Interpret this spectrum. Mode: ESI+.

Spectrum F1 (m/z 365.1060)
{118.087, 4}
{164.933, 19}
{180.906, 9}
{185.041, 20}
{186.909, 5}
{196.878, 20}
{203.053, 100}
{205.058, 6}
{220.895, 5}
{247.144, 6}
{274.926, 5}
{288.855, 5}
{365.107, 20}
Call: Ion C12H22NaO11+, likely [M+Na]+ of C12H22O11; structure open. Likely class: Organooxygen compounds. Confidence 0.72. Retention time: 15 s.
Fragment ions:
- m/z 365.107 C12H22NaO11+ (precursor)
- m/z 203.053 C6H12NaO6+
- m/z 185.041 C6H10NaO5+

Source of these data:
Source given for the study: Homo sapiens
Mass spectrometer: maXis
Study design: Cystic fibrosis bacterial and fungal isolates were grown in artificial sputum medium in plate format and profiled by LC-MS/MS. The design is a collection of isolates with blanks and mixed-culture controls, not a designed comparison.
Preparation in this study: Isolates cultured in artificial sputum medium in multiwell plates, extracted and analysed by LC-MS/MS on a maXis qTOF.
Material: culture
Medium: artificial sputum medium
Dataset: CF Strains ASM Media
Accession: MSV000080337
